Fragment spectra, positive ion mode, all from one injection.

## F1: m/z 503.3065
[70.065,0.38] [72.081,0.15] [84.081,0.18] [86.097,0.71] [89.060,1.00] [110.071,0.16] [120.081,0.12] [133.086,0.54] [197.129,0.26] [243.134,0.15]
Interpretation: Low-mass fragments fit 133.086 C6H13O3+, 120.081 C8H10N+, 110.071 C5H8N3+, 89.060 C4H9O2+, 86.097 C5H12N+, 84.081 C5H10N+, 72.081 C4H10N+, 70.065 C4H8N+. Possible markers: 133.086 (polyethylene glycol unit), 110.071 (histidine immonium), 89.060 (polyethylene glycol unit). Tentative formulas, best first: C23H43N4O8+ (score 0.10, explains 100%). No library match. RT 173 s.

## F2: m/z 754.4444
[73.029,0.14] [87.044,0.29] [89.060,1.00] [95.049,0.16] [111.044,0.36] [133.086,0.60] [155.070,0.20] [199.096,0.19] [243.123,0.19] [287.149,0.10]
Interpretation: Low-mass fragments fit 155.070 C8H11O3+, 133.086 C6H13O3+, 111.044 C6H7O2+, 95.049 C6H7O+, 89.060 C4H9O2+, 87.044 C4H7O2+, 73.029 C3H5O2+. Possible markers: 133.086 (polyethylene glycol unit), 89.060 (polyethylene glycol unit). Tentative formulas, best first: C32H68NO18+ (score 0.12, explains 100%). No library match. RT 173 s.

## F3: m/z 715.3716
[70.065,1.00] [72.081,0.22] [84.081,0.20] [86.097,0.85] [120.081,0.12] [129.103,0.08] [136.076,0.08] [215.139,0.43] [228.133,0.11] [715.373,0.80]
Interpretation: Low-mass fragments fit 136.076 C8H10NO+, 129.103 C6H13N2O+, 120.081 C8H10N+, 86.097 C5H12N+, 84.081 C5H10N+, 72.081 C4H10N+, 70.065 C4H8N+. Possible markers: 86.097 (leucine or isoleucine immonium), 84.081 (lysine or pipecolate immonium), 70.065 (proline immonium). Tentative formulas, best first: C43H52N2NaO6+ (score 0.09, explains 97%). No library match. RT 173 s.

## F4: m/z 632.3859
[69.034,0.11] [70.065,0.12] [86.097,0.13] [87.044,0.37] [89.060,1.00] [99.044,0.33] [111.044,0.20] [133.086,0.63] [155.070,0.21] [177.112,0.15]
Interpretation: Best ion formula, uncertain: C28H58NO14+. RT 174 s.
Assigned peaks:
177.112 = C8H17O4+
155.070 = C8H11O3+
133.086 = C6H13O3+
111.044 = C6H7O2+
99.044 = C5H7O2+
89.060 = C4H9O2+
87.044 = C4H7O2+
69.034 = C4H5O+

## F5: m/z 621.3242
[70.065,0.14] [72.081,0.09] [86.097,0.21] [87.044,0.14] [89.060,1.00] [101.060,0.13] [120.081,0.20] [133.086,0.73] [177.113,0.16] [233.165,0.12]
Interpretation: Best ion formula, uncertain: C29H45N6O9+. The call may need more than this one scan. RT 175 s.
Assigned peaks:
233.165 = C14H21N2O+
177.113 = C8H17O4+
133.086 = C6H13O3+
120.081 = C8H10N+
101.060 = C5H9O2+
89.060 = C4H9O2+
87.044 = C4H7O2+
86.097 = C5H12N+
72.081 = C4H10N+
70.065 = C4H8N+

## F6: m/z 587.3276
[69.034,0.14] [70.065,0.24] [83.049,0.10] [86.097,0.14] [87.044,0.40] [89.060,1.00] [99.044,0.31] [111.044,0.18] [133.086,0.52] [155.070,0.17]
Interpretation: Low-mass fragments fit 155.070 C8H11O3+, 133.086 C6H13O3+, 111.044 C6H7O2+, 99.044 C5H7O2+, 89.060 C4H9O2+, 87.044 C4H7O2+, 86.097 C5H12N+, 83.049 C5H7O+, 70.065 C4H8N+, 69.034 C4H5O+. Possible markers: 133.086 (polyethylene glycol unit), 89.060 (polyethylene glycol unit), 70.065 (proline immonium). Formula: undetermined. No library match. RT 176 s.

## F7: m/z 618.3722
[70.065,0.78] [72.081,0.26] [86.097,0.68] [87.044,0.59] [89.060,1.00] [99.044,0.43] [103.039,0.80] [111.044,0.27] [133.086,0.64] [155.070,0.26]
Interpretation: Low-mass fragments fit 155.070 C8H11O3+, 133.086 C6H13O3+, 111.044 C6H7O2+, 103.039 C4H7O3+, 99.044 C5H7O2+, 89.060 C4H9O2+, 87.044 C4H7O2+, 86.097 C5H12N+, 72.081 C4H10N+, 70.065 C4H8N+. Possible markers: 133.086 (polyethylene glycol unit), 89.060 (polyethylene glycol unit), 86.097 (leucine or isoleucine immonium). Formula: undetermined. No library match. RT 177 s.

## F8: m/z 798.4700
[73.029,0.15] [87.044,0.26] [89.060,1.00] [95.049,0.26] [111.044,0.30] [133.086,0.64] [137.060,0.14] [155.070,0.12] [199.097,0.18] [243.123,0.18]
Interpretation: Low-mass fragments fit 155.070 C8H11O3+, 133.086 C6H13O3+, 111.044 C6H7O2+, 95.049 C6H7O+, 89.060 C4H9O2+, 87.044 C4H7O2+, 73.029 C3H5O2+. Possible markers: 133.086 (polyethylene glycol unit), 89.060 (polyethylene glycol unit). Formula: undetermined. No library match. RT 179 s.

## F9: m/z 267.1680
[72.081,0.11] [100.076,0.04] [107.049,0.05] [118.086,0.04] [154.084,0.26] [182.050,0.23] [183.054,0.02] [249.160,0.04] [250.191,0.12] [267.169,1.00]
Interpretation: Low-mass fragments fit 118.086 C5H12NO2+, 100.076 C5H10NO+, 72.081 C4H10N+. Formula: undetermined. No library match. RT 180 s.

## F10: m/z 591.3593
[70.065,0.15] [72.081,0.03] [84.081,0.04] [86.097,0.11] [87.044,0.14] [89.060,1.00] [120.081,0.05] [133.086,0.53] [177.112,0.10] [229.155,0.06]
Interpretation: Low-mass fragments fit 133.086 C6H13O3+, 89.060 C4H9O2+, 87.044 C4H7O2+, 86.097 C5H12N+, 70.065 C4H8N+. Possible markers: 133.086 (polyethylene glycol unit), 89.060 (polyethylene glycol unit). Formula: undetermined. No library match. RT 183 s.

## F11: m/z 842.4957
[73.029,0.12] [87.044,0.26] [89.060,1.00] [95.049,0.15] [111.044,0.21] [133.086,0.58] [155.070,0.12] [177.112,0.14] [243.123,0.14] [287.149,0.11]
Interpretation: Low-mass fragments fit 155.070 C8H11O3+, 133.086 C6H13O3+, 111.044 C6H7O2+, 95.049 C6H7O+, 89.060 C4H9O2+, 87.044 C4H7O2+, 73.029 C3H5O2+. Possible markers: 133.086 (polyethylene glycol unit), 89.060 (polyethylene glycol unit). Formula: undetermined. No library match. RT 186 s.

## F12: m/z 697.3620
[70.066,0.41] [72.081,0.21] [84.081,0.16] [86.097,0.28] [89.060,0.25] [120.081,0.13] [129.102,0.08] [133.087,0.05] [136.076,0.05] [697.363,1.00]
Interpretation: Low-mass fragments fit 136.076 C8H10NO+, 133.087 C6H13O3+, 129.102 C6H13N2O+, 120.081 C8H10N+, 89.060 C4H9O2+, 86.097 C5H12N+, 84.081 C5H10N+, 72.081 C4H10N+, 70.066 C4H8N+. Possible markers: 120.081 (phenylalanine immonium), 89.060 (polyethylene glycol unit), 86.097 (leucine or isoleucine immonium). Formula: undetermined. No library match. RT 186 s.

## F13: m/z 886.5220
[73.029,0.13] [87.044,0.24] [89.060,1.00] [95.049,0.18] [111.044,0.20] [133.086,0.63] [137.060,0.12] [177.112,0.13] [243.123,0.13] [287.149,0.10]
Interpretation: Low-mass fragments fit 133.086 C6H13O3+, 111.044 C6H7O2+, 95.049 C6H7O+, 89.060 C4H9O2+, 87.044 C4H7O2+, 73.029 C3H5O2+. Possible markers: 133.086 (polyethylene glycol unit), 89.060 (polyethylene glycol unit). Formula: undetermined. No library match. RT 187 s.

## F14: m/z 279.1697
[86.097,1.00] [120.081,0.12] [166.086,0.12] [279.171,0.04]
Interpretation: [M+H]+ of C15H22N2O3; probably H-Leu-Phe-OH, CC(C)CC(N)C(=O)NC(Cc1ccccc1)C(=O)O or a near isomer. RT 191 s.
Assigned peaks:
279.171 = C15H23N2O3+ (precursor)
166.086 = C9H12NO2+ loss of C6H11NO
120.081 = C8H10N+ loss of C7H13NO3
86.097 = C5H12N+ loss of C10H11NO3
Structure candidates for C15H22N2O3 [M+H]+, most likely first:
H-Leu-Phe-OH, CC(C)CC(N)C(=O)NC(Cc1ccccc1)C(=O)O 0.26
H-Ile-Phe, CCC(C)C(N)C(=O)NC(Cc1ccccc1)C(=O)O 0.06
not listed 0.68

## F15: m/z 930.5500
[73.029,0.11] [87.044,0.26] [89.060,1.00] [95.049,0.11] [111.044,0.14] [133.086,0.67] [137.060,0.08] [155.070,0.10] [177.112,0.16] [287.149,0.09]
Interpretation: Low-mass fragments fit 133.086 C6H13O3+, 111.044 C6H7O2+, 95.049 C6H7O+, 89.060 C4H9O2+, 87.044 C4H7O2+, 73.029 C3H5O2+. Possible markers: 133.086 (polyethylene glycol unit), 89.060 (polyethylene glycol unit). Formula: undetermined. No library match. RT 193 s.

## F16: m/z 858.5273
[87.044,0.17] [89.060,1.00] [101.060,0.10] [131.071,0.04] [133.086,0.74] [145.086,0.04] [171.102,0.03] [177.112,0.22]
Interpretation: Best ion formula, uncertain: C37H80NO20+. RT 197 s.
Assigned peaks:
177.112 = C8H17O4+
133.086 = C6H13O3+
131.071 = C6H11O3+
101.060 = C5H9O2+
89.060 = C4H9O2+
87.044 = C4H7O2+

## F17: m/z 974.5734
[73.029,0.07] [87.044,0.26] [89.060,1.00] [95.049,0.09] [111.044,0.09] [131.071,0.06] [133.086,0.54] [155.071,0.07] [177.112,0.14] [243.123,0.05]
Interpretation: Low-mass fragments fit 155.071 C8H11O3+, 133.086 C6H13O3+, 131.071 C6H11O3+, 111.044 C6H7O2+, 95.049 C6H7O+, 89.060 C4H9O2+, 87.044 C4H7O2+, 73.029 C3H5O2+. Possible markers: 133.086 (polyethylene glycol unit), 89.060 (polyethylene glycol unit). Formula: undetermined. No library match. RT 197 s.

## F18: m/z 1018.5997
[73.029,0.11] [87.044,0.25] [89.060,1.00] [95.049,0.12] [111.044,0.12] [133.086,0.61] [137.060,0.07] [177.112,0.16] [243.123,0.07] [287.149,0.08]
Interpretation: Best ion formula, uncertain: C44H92NO24+. Another ion of the same compound would help confirm this. RT 199 s.
Assigned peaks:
287.149 = C14H23O6+
243.123 = C12H19O5+
177.112 = C8H17O4+
137.060 = C8H9O2+
133.086 = C6H13O3+
111.044 = C6H7O2+
95.049 = C6H7O+
89.060 = C4H9O2+
87.044 = C4H7O2+
73.029 = C3H5O2+

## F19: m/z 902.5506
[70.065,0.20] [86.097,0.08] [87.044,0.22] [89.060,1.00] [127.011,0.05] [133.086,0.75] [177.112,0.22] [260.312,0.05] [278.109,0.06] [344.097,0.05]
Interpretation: Best ion formula, uncertain: C39H84NO21+. RT 201 s.
Assigned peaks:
344.097 = C14H18NO9+
177.112 = C8H17O4+
133.086 = C6H13O3+
89.060 = C4H9O2+
87.044 = C4H7O2+

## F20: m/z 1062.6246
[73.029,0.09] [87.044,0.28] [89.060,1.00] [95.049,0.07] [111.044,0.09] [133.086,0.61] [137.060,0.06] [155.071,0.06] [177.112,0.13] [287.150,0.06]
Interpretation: Low-mass fragments fit 155.071 C8H11O3+, 133.086 C6H13O3+, 111.044 C6H7O2+, 95.049 C6H7O+, 89.060 C4H9O2+, 87.044 C4H7O2+, 73.029 C3H5O2+. Possible markers: 133.086 (polyethylene glycol unit), 89.060 (polyethylene glycol unit). Formula: undetermined. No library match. RT 202 s.

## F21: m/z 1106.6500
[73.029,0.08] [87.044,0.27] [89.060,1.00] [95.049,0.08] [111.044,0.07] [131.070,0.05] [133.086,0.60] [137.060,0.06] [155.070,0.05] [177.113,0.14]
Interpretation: C48H100NO26+; most likely C24H48O13 as [2M+NH4]+. No structure assigned. Another ion of the same compound would help confirm this. RT 206 s.
Assigned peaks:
177.113 = C8H17O4+
155.070 = C8H11O3+
137.060 = C8H9O2+
133.086 = C6H13O3+
131.070 = C6H11O3+
111.044 = C6H7O2+
95.049 = C6H7O+
89.060 = C4H9O2+
87.044 = C4H7O2+
73.029 = C3H5O2+

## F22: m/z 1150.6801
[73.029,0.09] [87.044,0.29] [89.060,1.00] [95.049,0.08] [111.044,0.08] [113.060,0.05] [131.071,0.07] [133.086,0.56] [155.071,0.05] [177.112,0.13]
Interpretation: Low-mass fragments fit 155.071 C8H11O3+, 133.086 C6H13O3+, 131.071 C6H11O3+, 113.060 C6H9O2+, 111.044 C6H7O2+, 95.049 C6H7O+, 89.060 C4H9O2+, 87.044 C4H7O2+, 73.029 C3H5O2+. Possible markers: 133.086 (polyethylene glycol unit), 89.060 (polyethylene glycol unit). Formula: undetermined. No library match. RT 207 s.

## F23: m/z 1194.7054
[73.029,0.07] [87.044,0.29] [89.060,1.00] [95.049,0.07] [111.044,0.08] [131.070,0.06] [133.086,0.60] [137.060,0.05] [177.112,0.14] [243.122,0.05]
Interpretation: Low-mass fragments fit 133.086 C6H13O3+, 131.070 C6H11O3+, 111.044 C6H7O2+, 95.049 C6H7O+, 89.060 C4H9O2+, 87.044 C4H7O2+, 73.029 C3H5O2+. Possible markers: 133.086 (polyethylene glycol unit), 89.060 (polyethylene glycol unit). Formula: undetermined. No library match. RT 210 s.

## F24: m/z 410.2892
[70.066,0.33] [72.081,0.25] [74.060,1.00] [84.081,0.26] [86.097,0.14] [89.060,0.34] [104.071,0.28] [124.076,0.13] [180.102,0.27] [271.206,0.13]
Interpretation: Tentative formulas, best first: C23H40NO5+ (score 0.76, explains 88%). If C23H40NO5+: fragment formulas: 180.102 C10H14NO2+, 124.076 C7H10NO+, 104.071 C4H10NO2+, 86.097 C5H12N+, 84.081 C5H10N+, 74.060 C3H8NO+, 72.081 C4H10N+, 70.066 C4H8N+. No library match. RT 212 s.

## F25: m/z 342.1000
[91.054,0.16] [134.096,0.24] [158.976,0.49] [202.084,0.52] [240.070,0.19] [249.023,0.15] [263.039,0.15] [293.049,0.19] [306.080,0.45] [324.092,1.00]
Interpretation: Losses from the precursor: 2 H2O to 306.080. Low-mass fragments fit 134.096 C9H12N+, 91.054 C7H7+. Possible markers: 91.054 (benzyl or tropylium). Formula: undetermined. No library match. RT 213 s.

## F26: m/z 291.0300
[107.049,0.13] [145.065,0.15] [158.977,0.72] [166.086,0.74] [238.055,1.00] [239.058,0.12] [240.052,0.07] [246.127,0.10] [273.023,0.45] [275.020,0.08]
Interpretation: Low-mass fragments fit 107.049 C7H7O+. Formula: undetermined. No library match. RT 220 s.

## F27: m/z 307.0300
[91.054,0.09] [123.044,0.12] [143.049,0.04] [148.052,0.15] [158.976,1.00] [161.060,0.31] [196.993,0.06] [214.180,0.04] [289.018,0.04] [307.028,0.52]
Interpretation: Best ion formula, uncertain: C16H13Cl2O2+. RT 228 s.
Assigned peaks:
307.028 = C16H13Cl2O2+ (precursor)
289.018 = C16H11Cl2O+ loss of H2O
196.993 = C10H7Cl2+ loss of C6H6O2
161.060 = C10H9O2+ loss of C6H4Cl2
158.976 = C7H5Cl2+ loss of C9H8O2
148.052 = C9H8O2+•
143.049 = C10H7O+ loss of C6H6Cl2O
123.044 = C7H7O2+ loss of C9H6Cl2
91.054 = C7H7+

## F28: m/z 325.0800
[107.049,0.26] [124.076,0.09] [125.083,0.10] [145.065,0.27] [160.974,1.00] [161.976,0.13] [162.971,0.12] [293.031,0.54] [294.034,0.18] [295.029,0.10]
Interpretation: Low-mass fragments fit 107.049 C7H7O+. Formula: undetermined. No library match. RT 230 s.

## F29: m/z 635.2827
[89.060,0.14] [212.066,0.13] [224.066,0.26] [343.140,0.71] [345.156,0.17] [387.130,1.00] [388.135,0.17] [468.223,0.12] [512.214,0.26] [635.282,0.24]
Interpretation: Low-mass fragments fit 89.060 C4H9O2+. Formula: undetermined. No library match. RT 232 s.

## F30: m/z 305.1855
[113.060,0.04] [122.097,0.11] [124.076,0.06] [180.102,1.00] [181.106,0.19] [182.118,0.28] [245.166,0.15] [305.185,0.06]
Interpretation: Best ion formula, uncertain: C17H25N2O3+. Another ion of the same compound would help confirm this. RT 236 s.
Assigned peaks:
305.185 = C17H25N2O3+ (precursor)
245.166 = C15H21N2O+ loss of C2H4O2
182.118 = C10H16NO2+ loss of C7H9NO
180.102 = C10H14NO2+ loss of C7H11NO
124.076 = C7H10NO+ loss of C10H15NO2
122.097 = C8H12N+ loss of C9H13NO3

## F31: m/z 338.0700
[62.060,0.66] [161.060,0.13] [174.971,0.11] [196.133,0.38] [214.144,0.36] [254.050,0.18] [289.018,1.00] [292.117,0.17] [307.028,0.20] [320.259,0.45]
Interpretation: Losses from the precursor: CH5N to 307.028. Low-mass fragments fit 62.060 C2H8NO+. Formula: undetermined. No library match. RT 236 s.

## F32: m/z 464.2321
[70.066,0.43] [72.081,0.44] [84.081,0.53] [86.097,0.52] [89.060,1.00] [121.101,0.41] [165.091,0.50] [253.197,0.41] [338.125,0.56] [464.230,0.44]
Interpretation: Low-mass fragments fit 121.101 C9H13+, 89.060 C4H9O2+, 86.097 C5H12N+, 84.081 C5H10N+, 72.081 C4H10N+, 70.066 C4H8N+. Possible markers: 89.060 (polyethylene glycol unit), 86.097 (leucine or isoleucine immonium), 84.081 (lysine or pipecolate immonium). Formula: undetermined. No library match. RT 237 s.

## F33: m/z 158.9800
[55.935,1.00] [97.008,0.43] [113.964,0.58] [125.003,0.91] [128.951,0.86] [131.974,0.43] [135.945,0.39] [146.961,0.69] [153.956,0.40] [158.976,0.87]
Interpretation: Likely inorganic or metal-containing ion. RT 241 s.

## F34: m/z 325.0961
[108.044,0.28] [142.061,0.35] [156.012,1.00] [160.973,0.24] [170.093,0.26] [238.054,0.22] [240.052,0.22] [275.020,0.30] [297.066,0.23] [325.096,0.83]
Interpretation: Best ion formula, uncertain: C13H17N4O4S+. Class: Benzene and substituted derivatives. RT 242 s.
Assigned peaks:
325.096 = C13H17N4O4S+ (precursor)
297.066 = C11H13N4O4S+ loss of C2H4
238.054 = C11H12NO3S+ loss of C2H5N3O
170.093 = C7H12N3O2+ loss of C6H5NO2S
156.012 = C6H6NO2S+ loss of C7H11N3O2
142.061 = C5H8N3O2+ loss of C8H9NO2S
108.044 = C6H6NO+

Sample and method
Sample origin: Homo sapiens
Mass spectrometer: Q Exactive
Preparation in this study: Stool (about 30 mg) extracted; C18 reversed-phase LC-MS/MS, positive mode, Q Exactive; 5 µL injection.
Clinical group: inflammatory bowel disease
Material: feces
Method: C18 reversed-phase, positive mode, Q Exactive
Study: SEED - Hyperbaric
